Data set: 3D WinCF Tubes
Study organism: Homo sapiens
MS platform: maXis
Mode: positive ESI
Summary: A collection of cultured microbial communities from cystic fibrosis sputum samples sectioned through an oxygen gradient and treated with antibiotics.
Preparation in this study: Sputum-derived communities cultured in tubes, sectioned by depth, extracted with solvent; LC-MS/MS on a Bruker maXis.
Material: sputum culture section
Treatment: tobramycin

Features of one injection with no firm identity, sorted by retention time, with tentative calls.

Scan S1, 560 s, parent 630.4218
251.091 (100.0)(C13H15O5+) 269.099 (44.1)(C13H17O6+) 211.099 (39.1) 325.163 (36.9)(C17H25O6+) 252.094 (26.5) 233.083 (25.2) 234.082 (19.2) 233.110 (18.5) 205.085 (18.4)(C12H13O3+) 271.114 (17.0) 308.147 (17.0)(C16H22NO5+) 396.293 (16.4)(C19H42NO7+) 405.229 (16.2) 628.540 (15.5) 569.410 (14.7) 161.091 (13.9) 84.922 (13.2) 264.151 (13.0) 140.125 (12.2) 207.101 (12.2)(C12H15O3+) 195.930 (11.5) 489.305 (11.5)(C25H45O9+) 197.958 (11.2) 385.202 (11.2)(C16H33O10+) 303.157 (10.9)(C18H23O4+) 184.029 (10.7) 188.074 (10.7) 228.976 (10.7) 333.160 (10.7)(C26H21+) 242.105 (10.5) 134.017 (10.4) 291.209 (10.4)(C22H27+) 439.297 (10.4) 235.099 (10.0) 260.111 (10.0)(C11H18NO6+) 341.212 (10.0)
Interpretation: Best ion formula, uncertain: C33H60NO10+. This scan alone may not settle the call.

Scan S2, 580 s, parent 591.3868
591.388 (100.0)(C34H55O8+ precursor) 479.262 (34.1)(C26H39O8+) 480.269 (8.6) 461.249 (6.6)(C26H37O7+) 367.135 (5.3)(C18H23O8+) 254.073 (4.0) 184.070 (3.8) 310.314 (3.6) 481.267 (3.0) 517.311 (2.8)(C30H45O7+) 423.190 (2.8) 477.321 (2.4)(C28H45O6+) 535.319 (2.4) 327.201 (2.3)(C14H31O8+) 164.110 (2.2) 427.701 (2.2) 518.314 (2.2) 210.075 (2.2) 135.066 (2.2)(C5H11O4+) 479.173 (2.2) 308.176 (2.1) 360.151 (2.1) 337.320 (2.0) 395.014 (2.0) 220.121 (2.0) 254.110 (2.0) 535.633 (2.0) 236.084 (2.0) 337.167 (2.0) 363.213 (2.0)(C21H31O5+) 441.183 (2.0) 577.815 (2.0) 133.102 (1.9) 191.102 (1.9) 255.080 (1.9)(C19H11O+) 182.090 (1.9)
Interpretation: Best ion formula, uncertain: C34H55O8+. This scan alone may not settle the call.

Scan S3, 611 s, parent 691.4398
691.440 (100.0)(C37H64NaO10+ precursor) 251.091 (47.5)(C13H15O5+) 688.475 (23.1) 325.164 (20.7) 269.101 (16.4)(C13H17O6+) 631.417 (15.1)(C35H60NaO8+) 252.094 (12.3) 689.481 (11.5) 205.085 (9.3)(C12H13O3+) 632.425 (8.2) 233.076 (7.0)(C11H14NaO4+) 576.354 (6.3) 519.287 (6.3)(C27H44NaO8+) 270.109 (4.9) 234.079 (4.5) 579.315 (3.9)(C29H48NaO10+) 610.463 (3.7) 580.321 (3.7) 307.155 (3.5)(C17H23O5+) 189.087 (3.2)(C10H14NaO2+) 223.094 (3.2)(C10H16NaO4+) 409.245 (3.2)(C19H37O9+) 253.103 (3.1)(C11H18NaO5+) 498.387 (3.1) 326.165 (3.0) 327.171 (2.9) 687.464 (2.7) 317.173 (2.6) 633.425 (2.5) 331.128 (2.5) 432.980 (2.5) 520.297 (2.5) 179.107 (2.4)(C11H15O2+) 398.257 (2.4) 133.084 (2.3) 257.132 (2.3)(C20H17+)
Interpretation: C37H64NaO10+; most likely C37H64O10 as [M+Na]+. No structure assigned.

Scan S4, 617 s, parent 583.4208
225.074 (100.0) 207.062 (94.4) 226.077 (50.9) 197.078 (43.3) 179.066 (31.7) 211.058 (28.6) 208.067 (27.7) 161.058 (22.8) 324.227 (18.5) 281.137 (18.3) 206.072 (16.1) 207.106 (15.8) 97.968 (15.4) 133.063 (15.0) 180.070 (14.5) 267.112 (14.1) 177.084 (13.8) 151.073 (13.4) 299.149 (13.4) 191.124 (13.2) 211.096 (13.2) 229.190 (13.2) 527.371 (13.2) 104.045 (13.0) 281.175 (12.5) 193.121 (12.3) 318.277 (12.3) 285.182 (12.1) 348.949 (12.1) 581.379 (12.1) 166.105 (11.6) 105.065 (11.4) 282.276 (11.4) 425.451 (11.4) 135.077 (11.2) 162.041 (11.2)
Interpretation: Best ion formula, uncertain: C33H59O8+. This ion alone may not settle the call.

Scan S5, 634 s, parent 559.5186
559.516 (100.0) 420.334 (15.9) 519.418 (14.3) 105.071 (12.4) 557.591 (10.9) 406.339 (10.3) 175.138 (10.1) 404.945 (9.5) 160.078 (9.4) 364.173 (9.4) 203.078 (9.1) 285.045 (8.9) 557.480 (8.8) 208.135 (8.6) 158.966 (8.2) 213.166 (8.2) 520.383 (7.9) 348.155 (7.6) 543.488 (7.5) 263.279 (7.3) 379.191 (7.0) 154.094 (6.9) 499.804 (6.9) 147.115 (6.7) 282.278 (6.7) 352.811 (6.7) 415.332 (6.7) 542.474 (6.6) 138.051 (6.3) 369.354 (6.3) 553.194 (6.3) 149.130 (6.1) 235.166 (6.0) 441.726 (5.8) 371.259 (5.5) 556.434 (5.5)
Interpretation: Best ion formula, uncertain: C34H68N2NaO2+. This ion alone may not settle the call.

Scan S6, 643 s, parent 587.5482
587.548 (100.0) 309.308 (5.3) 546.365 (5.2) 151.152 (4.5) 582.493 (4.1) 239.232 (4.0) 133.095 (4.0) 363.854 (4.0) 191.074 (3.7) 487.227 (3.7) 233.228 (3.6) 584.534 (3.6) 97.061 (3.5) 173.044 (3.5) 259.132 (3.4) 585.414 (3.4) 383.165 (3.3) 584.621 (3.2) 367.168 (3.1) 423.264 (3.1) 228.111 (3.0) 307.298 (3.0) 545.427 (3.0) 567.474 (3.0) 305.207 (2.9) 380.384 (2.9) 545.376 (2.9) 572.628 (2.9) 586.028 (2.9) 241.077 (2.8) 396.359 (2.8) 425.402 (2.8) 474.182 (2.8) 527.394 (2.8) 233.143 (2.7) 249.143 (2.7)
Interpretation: Best ion formula, uncertain: C36H72N2NaO2+. This ion alone may not settle the call.

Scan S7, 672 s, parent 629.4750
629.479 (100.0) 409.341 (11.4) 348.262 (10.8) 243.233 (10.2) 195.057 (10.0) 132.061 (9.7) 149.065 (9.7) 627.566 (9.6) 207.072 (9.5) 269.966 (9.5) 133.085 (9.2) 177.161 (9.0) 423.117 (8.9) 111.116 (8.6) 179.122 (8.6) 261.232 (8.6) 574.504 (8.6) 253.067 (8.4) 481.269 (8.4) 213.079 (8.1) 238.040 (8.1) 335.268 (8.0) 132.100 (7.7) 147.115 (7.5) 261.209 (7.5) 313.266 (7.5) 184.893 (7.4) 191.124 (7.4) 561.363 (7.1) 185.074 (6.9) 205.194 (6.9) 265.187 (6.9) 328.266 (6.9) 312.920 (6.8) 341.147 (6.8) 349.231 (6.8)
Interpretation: Best ion formula, uncertain: C37H66NaO6+. This ion alone may not settle the call.

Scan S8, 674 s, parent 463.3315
251.080 (100.0)(C15H11N2O2+) 351.209 (37.1) 463.330 (29.6)(C30H43N2O2+ precursor) 350.198 (26.5) 252.083 (26.0) 239.083 (19.0) 352.204 (12.4) 240.083 (8.6) 295.135 (8.3) 334.178 (8.2)(C22H24NO2+) 461.400 (6.5) 108.100 (6.0) 124.084 (5.7) 253.085 (5.7) 182.090 (5.6) 238.068 (5.6) 253.214 (5.6)(C16H29O2+) 409.385 (5.5) 185.859 (5.4) 281.265 (5.4) 363.201 (5.4) 307.144 (5.1)(C19H19N2O2+) 277.113 (5.1) 349.190 (5.1)(C22H25N2O2+) 139.080 (5.0) 278.120 (5.0) 249.074 (4.8) 224.070 (4.7)(C14H10NO2+) 360.204 (4.7) 223.080 (4.6) 335.206 (4.5) 321.195 (4.5)(C21H25N2O+) 402.201 (4.5) 419.258 (4.4) 353.209 (4.3) 203.892 (4.1)
Interpretation: Tentatively 1,4-bis(octylamino)anthracene-9,10-dione, CCCCCCCCNc1ccc(NCCCCCCCC)c2c1C(=O)c1ccccc1C2=O or a related isomer (C30H42N2O2, [M+H]+). Class: Anthracenes. This scan alone may not settle the call.
Candidates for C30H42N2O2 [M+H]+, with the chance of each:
- 23% 1,4-bis(octylamino)anthracene-9,10-dione, CCCCCCCCNc1ccc(NCCCCCCCC)c2c1C(=O)c1ccccc1C2=O
- 23% 1,4-bis(2-ethylhexylamino)anthracene-9,10-dione, CCCCC(CC)CNc1ccc(NCC(CC)CCCC)c2c1C(=O)c1ccccc1C2=O
- 54% none of these

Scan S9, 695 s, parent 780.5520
146.979 (100.0) 723.490 (50.1)(C39H73NaO8P+) 780.550 (47.4)(C42H80NNaO8P+ precursor) 597.486 (41.4) 575.507 (31.2) 721.484 (30.1) 184.073 (30.0) 598.486 (30.0) 599.504 (25.5) 320.147 (18.0) 321.152 (15.7) 683.583 (15.1) 722.481 (15.0) 778.574 (13.8) 575.421 (13.6)(C33H61NaO4P+) 776.501 (13.0) 720.463 (12.1) 776.545 (11.4) 158.961 (11.1) 778.534 (10.9) 85.037 (10.5) 127.997 (10.5)(C4H2NO4+) 284.123 (10.5) 184.110 (10.0) 139.097 (9.6) 144.071 (9.6) 256.260 (9.4) 223.945 (9.3) 302.145 (9.3) 478.326 (9.3) 532.409 (9.3) 600.560 (9.0) 101.065 (8.8) 118.119 (8.8) 503.356 (8.8) 666.477 (8.8)(C36H70NNaO6P+)
Interpretation: Best ion formula, uncertain: C42H80NNaO8P+. Class: Glycerophospholipids.

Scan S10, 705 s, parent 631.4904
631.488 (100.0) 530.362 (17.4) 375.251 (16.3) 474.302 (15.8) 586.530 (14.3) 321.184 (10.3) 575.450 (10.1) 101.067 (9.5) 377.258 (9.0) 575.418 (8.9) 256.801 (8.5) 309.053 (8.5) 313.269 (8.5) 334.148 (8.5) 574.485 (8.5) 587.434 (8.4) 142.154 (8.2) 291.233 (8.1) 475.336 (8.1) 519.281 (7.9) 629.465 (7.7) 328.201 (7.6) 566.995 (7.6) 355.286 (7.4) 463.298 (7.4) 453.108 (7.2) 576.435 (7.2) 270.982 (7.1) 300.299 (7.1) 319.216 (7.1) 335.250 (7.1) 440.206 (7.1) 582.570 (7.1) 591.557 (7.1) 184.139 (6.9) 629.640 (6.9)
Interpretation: Best ion formula, uncertain: C39H67O6+. This scan alone may not settle the call.

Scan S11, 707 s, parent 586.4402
474.315 (100.0)(C28H45NO3P+) 418.251 (41.8)(C24H37NO3P+) 530.373 (23.7)(C32H53NO3P+) 531.376 (23.3) 475.318 (17.3) 586.443 (16.4)(C36H61NO3P+ precursor) 362.189 (14.7)(C20H29NO3P+) 419.254 (10.1) 324.211 (8.0) 137.053 (5.7) 226.095 (5.5) 475.388 (5.5) 531.305 (5.1) 533.401 (5.1) 159.117 (4.9)(C12H15+) 363.188 (4.8) 191.182 (4.6) 195.002 (4.6) 201.069 (4.4)(C16H9+) 283.185 (4.4) 105.069 (4.3)(C8H9+) 149.094 (4.3) 263.181 (4.3)(C20H23+) 286.157 (4.3) 147.115 (4.2) 167.101 (4.2) 389.162 (4.2) 105.004 (4.1) 135.112 (4.0) 306.121 (4.0) 219.921 (4.0) 255.732 (4.0) 184.051 (3.9) 250.096 (3.9) 265.274 (3.9) 420.263 (3.9)
Interpretation: C36H61NO3P+; most likely C36H60NO3P as [M+H]+. No structure assigned. Class: Benzene and substituted derivatives.
Candidates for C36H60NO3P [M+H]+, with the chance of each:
- 11% CCCCN(CCCC)P(=O)(Oc1ccc(C(C)(C)C)cc1C(C)(C)C)Oc1ccc(C(C)(C)C)cc1C(C)(C)C (in silico)
- 3% CC(C)(C)c1cc(C(C)(C)C)c(OP(N)(=O)Oc2c(C(C)(C)C)cc(C(C)(C)C)cc2C(C)(C)C)c(C(C)(C)C)c1 (in silico)
- 86% none of these

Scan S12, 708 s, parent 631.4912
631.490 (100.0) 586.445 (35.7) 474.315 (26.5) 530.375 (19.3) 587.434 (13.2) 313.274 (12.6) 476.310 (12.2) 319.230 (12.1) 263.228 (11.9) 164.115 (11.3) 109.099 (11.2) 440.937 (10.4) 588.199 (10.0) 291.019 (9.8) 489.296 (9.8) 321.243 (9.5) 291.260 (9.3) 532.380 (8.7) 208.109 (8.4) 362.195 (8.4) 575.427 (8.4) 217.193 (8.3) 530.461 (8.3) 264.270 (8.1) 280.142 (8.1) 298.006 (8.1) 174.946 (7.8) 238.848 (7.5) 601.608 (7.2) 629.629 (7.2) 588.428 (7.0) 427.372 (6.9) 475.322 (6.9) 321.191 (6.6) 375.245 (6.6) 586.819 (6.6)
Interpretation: Best ion formula, uncertain: C39H67O6+. This scan alone may not settle the call. Much of the strong signal is not assigned to this ion.

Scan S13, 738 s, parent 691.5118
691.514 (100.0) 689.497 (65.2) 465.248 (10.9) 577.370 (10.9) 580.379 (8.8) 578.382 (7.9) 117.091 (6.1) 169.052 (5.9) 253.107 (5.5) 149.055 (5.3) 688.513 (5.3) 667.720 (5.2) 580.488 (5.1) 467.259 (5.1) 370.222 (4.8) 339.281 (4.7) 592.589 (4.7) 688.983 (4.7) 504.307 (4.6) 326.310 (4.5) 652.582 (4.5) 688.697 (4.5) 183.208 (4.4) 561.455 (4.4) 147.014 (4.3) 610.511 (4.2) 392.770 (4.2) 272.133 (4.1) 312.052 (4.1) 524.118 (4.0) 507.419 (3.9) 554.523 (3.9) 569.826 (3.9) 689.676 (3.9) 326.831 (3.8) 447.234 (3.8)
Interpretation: Best ion formula, uncertain: C39H72NaO8+. This ion alone may not settle the call.

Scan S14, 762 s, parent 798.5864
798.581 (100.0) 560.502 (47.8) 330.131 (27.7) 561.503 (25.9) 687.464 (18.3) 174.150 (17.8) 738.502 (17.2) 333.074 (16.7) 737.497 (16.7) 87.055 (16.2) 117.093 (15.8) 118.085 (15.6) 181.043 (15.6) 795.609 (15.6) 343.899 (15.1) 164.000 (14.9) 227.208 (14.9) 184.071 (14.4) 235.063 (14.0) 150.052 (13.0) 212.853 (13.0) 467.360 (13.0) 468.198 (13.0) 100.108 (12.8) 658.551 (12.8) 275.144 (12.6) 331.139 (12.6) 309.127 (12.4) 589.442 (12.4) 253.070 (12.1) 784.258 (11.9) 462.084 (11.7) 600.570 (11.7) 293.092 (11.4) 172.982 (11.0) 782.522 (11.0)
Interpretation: Small ions: 118.085 C5H12NO2+, 87.055 C3H7N2O+.

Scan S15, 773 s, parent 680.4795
607.389 (100.0)(C38H56O4P+) 663.452 (95.8)(C42H64O4P+) 551.330 (90.8)(C34H48O4P+) 495.264 (75.3)(C30H40O4P+) 608.393 (52.7) 552.328 (39.2) 496.267 (30.3) 664.457 (25.5) 253.073 (23.5) 665.459 (17.1) 254.070 (13.4) 497.271 (13.4) 439.200 (13.0)(C26H32O4P+) 553.331 (11.4) 677.482 (11.4) 383.161 (10.9) 551.416 (10.4)(C33H60O4P+) 140.962 (10.0) 115.110 (9.7) 244.062 (9.6) 310.075 (9.3) 181.069 (9.1) 225.080 (9.1) 226.948 (8.9) 560.496 (8.8) 97.098 (8.7) 216.924 (8.3) 391.199 (8.3)(C22H32O4P+) 197.972 (8.1) 459.022 (8.1) 219.181 (8.0) 497.331 (8.0) 600.414 (7.9)(C36H59NO4P+) 260.093 (7.7) 485.224 (7.7) 675.756 (7.5)
Interpretation: [M+NH4]+ of C42H63O4P, probably Tris(2,4-di-tert-butylphenyl)phosphate, CC(C)(C)c1ccc(OP(=O)(Oc2ccc(C(C)(C)C)cc2C(C)(C)C)Oc2ccc(C(C)(C)C)cc2C(C)(C)C)c(C(C)(C)C)c1. Class: Organic phosphoric acids and derivatives.
Candidates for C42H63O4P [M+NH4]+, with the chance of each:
- 82% Tris(2,4-di-tert-butylphenyl)phosphate, CC(C)(C)c1ccc(OP(=O)(Oc2ccc(C(C)(C)C)cc2C(C)(C)C)Oc2ccc(C(C)(C)C)cc2C(C)(C)C)c(C(C)(C)C)c1
- 18% none of these

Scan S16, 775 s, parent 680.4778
495.264 (100.0)(C30H40O4P+) 607.388 (97.0)(C38H56O4P+) 551.327 (89.6)(C34H48O4P+) 663.453 (57.2)(C42H64O4P+) 608.392 (38.2) 552.335 (28.4) 664.455 (17.0) 439.200 (12.4)(C26H32O4P+) 496.270 (12.4) 609.397 (12.3) 561.507 (11.5) 497.268 (9.1) 553.333 (8.3) 207.064 (7.3) 253.067 (7.2) 560.501 (7.0) 383.146 (6.6) 607.469 (6.0) 440.210 (5.9) 495.343 (5.1) 665.450 (5.0) 244.232 (4.7) 552.426 (4.3) 142.942 (4.2) 664.552 (4.2) 677.403 (4.2) 610.406 (4.0) 95.081 (4.0) 677.653 (4.0) 612.524 (3.9) 153.079 (3.7) 208.063 (3.6) 163.068 (3.5) 509.296 (3.5) 554.330 (3.5) 249.175 (3.5)
Interpretation: [M+NH4]+ of C42H63O4P, probably Tris(2,4-di-tert-butylphenyl)phosphate, CC(C)(C)c1ccc(OP(=O)(Oc2ccc(C(C)(C)C)cc2C(C)(C)C)Oc2ccc(C(C)(C)C)cc2C(C)(C)C)c(C(C)(C)C)c1.
Candidates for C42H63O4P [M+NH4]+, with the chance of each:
- 72% Tris(2,4-di-tert-butylphenyl)phosphate, CC(C)(C)c1ccc(OP(=O)(Oc2ccc(C(C)(C)C)cc2C(C)(C)C)Oc2ccc(C(C)(C)C)cc2C(C)(C)C)c(C(C)(C)C)c1
- 28% none of these
